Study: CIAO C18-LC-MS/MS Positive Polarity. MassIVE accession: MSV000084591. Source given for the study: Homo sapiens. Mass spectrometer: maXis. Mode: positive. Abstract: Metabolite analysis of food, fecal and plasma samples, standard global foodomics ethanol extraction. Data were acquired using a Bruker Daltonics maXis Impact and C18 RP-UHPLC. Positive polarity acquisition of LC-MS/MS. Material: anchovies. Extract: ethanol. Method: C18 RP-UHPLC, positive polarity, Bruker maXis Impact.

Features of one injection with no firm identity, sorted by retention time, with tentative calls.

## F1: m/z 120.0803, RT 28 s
77.0386:45 [C6H5+ (loss of C2H5N)];
78.0404:5;
81.0331:5;
91.0536:37 [C7H7+ (loss of CH3N)];
93.0708:6;
95.0484:13;
102.0475:11;
103.0548:100 [C8H7+ (loss of NH3)];
104.0574:8;
105.0448:18;
117.0569:6;
118.0651:14;
120.0795:22 [precursor]
Assignment: The ion is C8H10N+. A better scan would help confirm this.

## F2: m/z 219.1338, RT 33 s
69.0701:7 [C5H9+];
72.0801:9 [C4H10N+];
86.0964:100 [C5H12N+];
87.0997:6;
109.1002:7 [C8H13+];
110.0699:8;
120.0836:6;
130.0643:11 [C9H8N+ (loss of H11NO4)];
132.0443:23;
132.1018:24 [C6H14NO2+ (loss of C3H5NO2)];
136.9299:6;
144.0997:6;
158.0594:26;
173.1264:8
Assignment: C9H19N2O4+; most likely C9H18N2O4 as [M+H]+. No structure assigned. Likely class: Carboxylic acids and derivatives. A better scan would help confirm this.

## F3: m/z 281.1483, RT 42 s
72.0808:13 [C4H10N+];
91.0535:15 [C7H7+];
116.0684:11;
119.0489:27 [C8H7O+];
120.0811:8 [C8H10N+];
123.0789:9;
129.0993:7;
136.0749:100 [C8H10NO+];
147.0425:8;
165.0549:13 [C9H9O3+];
201.0461:7;
202.0499:12;
235.0595:9;
279.0888:7
Assignment: [M+H]+ of C14H20N2O4; probably Tyrosyl-Valine, CC(C)C(NC(=O)C(N)Cc1ccc(O)cc1)C(=O)O or a near isomer. A better scan would help confirm this.
Ranked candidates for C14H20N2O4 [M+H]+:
- Tyrosyl-Valine, CC(C)C(NC(=O)C(N)Cc1ccc(O)cc1)C(=O)O: 0.88
- something else: 0.12

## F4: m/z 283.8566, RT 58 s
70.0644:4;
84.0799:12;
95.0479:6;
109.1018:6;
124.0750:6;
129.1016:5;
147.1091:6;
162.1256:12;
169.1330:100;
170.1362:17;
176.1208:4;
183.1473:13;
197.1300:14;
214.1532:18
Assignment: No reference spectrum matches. No formula scored well.

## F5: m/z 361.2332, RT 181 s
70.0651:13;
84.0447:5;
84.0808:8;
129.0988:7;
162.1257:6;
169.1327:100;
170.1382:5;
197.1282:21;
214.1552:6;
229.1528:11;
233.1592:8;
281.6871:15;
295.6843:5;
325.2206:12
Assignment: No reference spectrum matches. Formula candidates: C17H33N2O6+ 0.18. Low-mass fragments fit 84.0808 C5H10N+, 70.0651 C4H8N+.

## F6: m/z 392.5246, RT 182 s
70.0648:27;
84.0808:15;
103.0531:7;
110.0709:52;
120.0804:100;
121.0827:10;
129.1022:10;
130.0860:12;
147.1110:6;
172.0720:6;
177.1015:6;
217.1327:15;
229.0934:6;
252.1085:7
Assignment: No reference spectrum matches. No formula scored well. Low-mass fragments fit 130.0860 C6H12NO2+, 129.1022 C6H13N2O+, 120.0804 C8H10N+, 110.0709 C5H8N3+, 84.0808 C5H10N+, 70.0648 C4H8N+. Commonly read as 120.0804 (phenylalanine immonium), 110.0709 (histidine immonium), 70.0648 (proline immonium), though other structures fit.

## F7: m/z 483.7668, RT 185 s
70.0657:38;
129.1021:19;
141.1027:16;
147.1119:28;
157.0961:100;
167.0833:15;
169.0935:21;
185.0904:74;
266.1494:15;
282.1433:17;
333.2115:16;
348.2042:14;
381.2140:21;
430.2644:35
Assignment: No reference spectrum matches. No formula scored well. Low-mass fragments fit 147.1119 C6H15N2O2+, 129.1021 C6H13N2O+.

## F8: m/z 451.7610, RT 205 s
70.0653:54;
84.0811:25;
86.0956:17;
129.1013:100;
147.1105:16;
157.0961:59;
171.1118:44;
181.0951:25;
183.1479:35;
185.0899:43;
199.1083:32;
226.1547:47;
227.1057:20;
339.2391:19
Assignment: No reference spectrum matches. No formula scored well. Low-mass fragments fit 86.0956 C5H12N+, 84.0811 C5H10N+, 70.0653 C4H8N+. Commonly read as 86.0956 (leucine or isoleucine immonium), 84.0811 (lysine or pipecolate immonium), 70.0653 (proline immonium), though other structures fit.

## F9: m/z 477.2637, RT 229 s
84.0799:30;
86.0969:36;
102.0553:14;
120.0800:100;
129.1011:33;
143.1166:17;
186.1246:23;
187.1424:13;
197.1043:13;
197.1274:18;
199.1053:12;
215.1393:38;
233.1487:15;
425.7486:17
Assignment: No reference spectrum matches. No formula scored well. Low-mass fragments fit 120.0800 C8H10N+, 102.0553 C4H8NO2+, 84.0799 C5H10N+. Commonly read as 120.0800 (phenylalanine immonium), 84.0799 (lysine or pipecolate immonium), though other structures fit.

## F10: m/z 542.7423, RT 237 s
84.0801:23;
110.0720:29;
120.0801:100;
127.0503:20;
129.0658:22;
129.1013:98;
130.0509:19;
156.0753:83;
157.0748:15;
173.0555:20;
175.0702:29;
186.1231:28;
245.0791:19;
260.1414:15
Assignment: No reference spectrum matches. No formula scored well. Low-mass fragments fit 173.0555 C6H9N2O4+, 129.0658 C5H9N2O2+, 127.0503 C5H7N2O2+, 120.0801 C8H10N+, 84.0801 C5H10N+. Commonly read as 120.0801 (phenylalanine immonium), 84.0801 (lysine or pipecolate immonium), though other structures fit.

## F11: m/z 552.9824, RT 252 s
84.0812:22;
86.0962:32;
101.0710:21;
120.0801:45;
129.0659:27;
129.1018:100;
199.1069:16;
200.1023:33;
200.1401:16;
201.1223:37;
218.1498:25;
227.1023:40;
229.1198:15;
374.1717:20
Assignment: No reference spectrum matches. No formula scored well. Low-mass fragments fit 129.1018 C6H13N2O+, 129.0659 C5H9N2O2+, 120.0801 C8H10N+, 101.0710 C4H9N2O+, 86.0962 C5H12N+, 84.0812 C5H10N+. Commonly read as 120.0801 (phenylalanine immonium), 86.0962 (leucine or isoleucine immonium), 84.0812 (lysine or pipecolate immonium), though other structures fit.

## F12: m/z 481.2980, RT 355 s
109.1006:14 [C8H13+];
119.0841:15;
123.0410:18;
133.1003:15 [C10H13+];
135.1169:28 [C10H15+];
161.1312:19 [C12H17+];
175.1481:15 [C13H19+];
201.1641:27 [C15H21+];
203.1772:28;
215.1798:23 [C16H23+];
229.1957:15;
257.2270:16;
401.3410:100 [C27H45O2+ (loss of SO3)];
402.3466:25
Assignment: C27H45O5S+; most likely C27H48O7S as [M+H-2H2O]+. No structure assigned. Likely class: Steroids and steroid derivatives.

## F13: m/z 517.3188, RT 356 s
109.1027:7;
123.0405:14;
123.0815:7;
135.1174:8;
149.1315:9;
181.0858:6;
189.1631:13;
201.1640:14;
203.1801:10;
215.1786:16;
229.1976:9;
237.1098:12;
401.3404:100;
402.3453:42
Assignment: Ion formula probably C27H49O7S+. A better scan would help confirm this. Much of the strong signal is not assigned to this ion.

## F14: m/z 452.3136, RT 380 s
71.0735:2;
83.0865:2;
86.0958:13 [C5H12N+];
87.0997:2;
98.9834:2;
104.1067:100 [C5H14NO+];
105.1096:6;
123.0797:2;
124.9993:31 [C2H6O4P+];
166.0629:8 [C5H13NO3P+];
184.0726:84;
185.0760:8;
199.0366:4;
452.3129:32 [precursor]
Assignment: A weak lead: LPC O-14:1, C22H46NO6P, [M+H]+.

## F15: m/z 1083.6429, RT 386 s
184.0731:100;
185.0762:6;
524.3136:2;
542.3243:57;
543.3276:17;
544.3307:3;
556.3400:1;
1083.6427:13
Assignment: Ion formula probably C56H97N2O14P2+.

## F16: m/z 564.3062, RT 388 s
86.0955:8 [C5H12N+];
93.0692:4 [C7H9+];
129.0541:4;
131.0858:4 [C10H11+];
146.9812:100 [C2H5NaO4P+];
184.0727:11;
240.1003:7 [C15H14NO2+];
359.2587:27;
360.2630:9;
381.2396:25;
382.2420:8;
505.2312:61 [C25H39NaO7P+ (loss of C3H9N)];
506.2367:16;
564.3047:17 [precursor]
Assignment: Probably LPC 20:5, C28H48NO7P, as [M+Na]+.

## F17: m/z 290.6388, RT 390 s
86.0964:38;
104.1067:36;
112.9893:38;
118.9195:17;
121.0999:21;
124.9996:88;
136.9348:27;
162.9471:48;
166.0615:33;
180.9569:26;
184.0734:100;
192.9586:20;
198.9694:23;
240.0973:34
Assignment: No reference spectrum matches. No formula scored well. Low-mass fragments fit 86.0964 C5H12N+.

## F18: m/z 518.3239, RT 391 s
86.0959:4 [C5H12N+];
104.1066:18 [C5H14NO+];
124.9993:6 [C2H6O4P+];
146.9812:2;
166.0616:2;
184.0733:100;
185.0762:5;
258.1103:2;
311.2569:3;
335.2589:2;
457.2347:2;
500.3133:2;
516.3024:1;
518.3226:11 [precursor]
Assignment: C26H49NO7P+; most likely C26H48NO7P as [M+H]+. No structure assigned. Likely class: Glycerophospholipids.

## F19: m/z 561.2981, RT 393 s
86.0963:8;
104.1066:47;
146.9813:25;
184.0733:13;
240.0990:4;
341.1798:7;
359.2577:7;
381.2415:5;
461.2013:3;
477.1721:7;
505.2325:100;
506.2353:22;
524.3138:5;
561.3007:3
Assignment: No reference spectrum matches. No formula scored well. Low-mass fragments fit 104.1066 C5H14NO+, 86.0963 C5H12N+. Commonly read as 104.1066 (choline), though other structures fit.

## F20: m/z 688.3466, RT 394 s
107.0844:3;
117.0700:2;
119.0852:3;
131.0855:3;
145.0997:3;
184.0715:4;
188.0918:10 [C8H14NO4+];
220.0362:16 [C7H11NO5P+];
268.0569:4 [C8H15NO7P+];
286.0671:4 [C8H17NO8P+];
385.2737:100 [C25H37O3+];
386.2774:29;
387.2782:4;
604.3025:3
Assignment: Ion formula probably C33H55NO12P+.
Ranked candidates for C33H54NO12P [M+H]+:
- CCC=CCC=CCC=CCC=CCC=CCC=CCCC(=O)OC(CO)COP(=O)(O)OCCNCC1(O)OCC(O)C(O)C1O: 0.33
- CCC=CCC=CCC=CCC=CCC=CCC=CCCC(=O)OCC(O)COP(=O)(O)OCCNCC1(O)OCC(O)C(O)C1O: 0.14
- something else: 0.53

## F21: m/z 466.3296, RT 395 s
85.0297:8;
104.1059:55 [C5H14NO+];
116.1079:6;
123.0424:13;
124.9992:22 [C2H6O4P+];
133.0999:6 [C10H13+];
136.0877:6;
166.0600:8;
179.0681:7;
184.0720:100;
193.0807:6;
207.1037:6;
237.1104:8;
466.3303:33 [precursor]
Assignment: Probably LPC O-15:1, C23H48NO6P, as [M+H]+. A better scan would help confirm this.

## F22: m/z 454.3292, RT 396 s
86.0962:21 [C5H12N+];
104.1066:100 [C5H14NO+];
105.1087:7;
123.0401:4;
124.9994:27 [C2H6O4P+];
166.0621:9 [C5H13NO3P+];
181.0233:3;
184.0727:87;
185.0771:5;
209.0797:3;
240.1002:4;
311.2588:8;
452.3090:4;
454.3297:43 [precursor]
Assignment: Probably LPC O-14:0, C22H48NO6P, as [M+H]+.

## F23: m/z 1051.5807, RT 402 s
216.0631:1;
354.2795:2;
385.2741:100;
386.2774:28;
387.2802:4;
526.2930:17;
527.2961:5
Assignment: Ion formula probably C54H89N2O14P2+. Likely class: Glycerophospholipids.

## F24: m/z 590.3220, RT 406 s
86.0965:8 [C5H12N+];
93.0695:3;
119.0858:3;
131.0854:3;
146.9817:100 [C2H5NaO4P+];
147.9849:3;
385.2738:40 [C25H37O3+];
386.2775:11;
407.2562:35;
408.2595:9;
531.2485:74 [C27H41NaO7P+ (loss of C3H9N)];
532.2523:22;
533.2556:4;
590.3231:19 [precursor]
Assignment: A weak lead: LPC 22:6, C30H50NO7P, [M+Na]+.

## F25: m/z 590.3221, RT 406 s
86.0966:6 [C5H12N+];
93.0698:3;
104.1071:3;
131.0845:3;
146.9815:100 [C2H5NaO4P+];
164.9919:3;
385.2743:34;
386.2784:9;
407.2553:33;
408.2584:9;
531.2486:69 [C27H41NaO7P+ (loss of C3H9N)];
532.2521:19;
533.2581:4;
590.3221:18 [precursor]
Assignment: A weak lead: LPC 22:6, C30H50NO7P, [M+Na]+.

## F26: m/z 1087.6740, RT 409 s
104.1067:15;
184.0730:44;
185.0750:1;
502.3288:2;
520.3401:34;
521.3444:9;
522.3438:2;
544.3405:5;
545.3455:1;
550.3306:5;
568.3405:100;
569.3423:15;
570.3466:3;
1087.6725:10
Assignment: The ion is C56H101N2O14P2+. A better scan would help confirm this. Much of the strong signal is not assigned to this ion.

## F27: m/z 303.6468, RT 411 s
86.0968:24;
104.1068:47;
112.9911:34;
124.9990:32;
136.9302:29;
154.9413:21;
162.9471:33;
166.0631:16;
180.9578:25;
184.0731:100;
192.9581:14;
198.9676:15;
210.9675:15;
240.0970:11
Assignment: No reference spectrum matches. No formula scored well. Low-mass fragments fit 86.0968 C5H12N+.

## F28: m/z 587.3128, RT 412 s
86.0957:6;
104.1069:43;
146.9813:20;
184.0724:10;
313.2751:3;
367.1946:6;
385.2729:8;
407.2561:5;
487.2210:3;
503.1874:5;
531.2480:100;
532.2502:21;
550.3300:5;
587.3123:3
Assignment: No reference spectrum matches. No formula scored well. Neutral losses: C4H8 to 531.2480. Low-mass fragments fit 104.1069 C5H14NO+, 86.0957 C5H12N+. Commonly read as 104.1069 (choline), though other structures fit.

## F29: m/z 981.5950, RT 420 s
104.1065:19 [C5H14NO+];
184.0733:23;
313.2729:13;
387.2897:100;
388.2934:29;
454.2967:10;
459.2477:12;
496.3399:70;
497.3444:33;
498.3470:15;
518.3218:53;
519.3257:16;
528.3091:20;
529.3110:5
Assignment: Ion formula probably C46H92N2NaO14P2+. This ion alone may not settle the call.
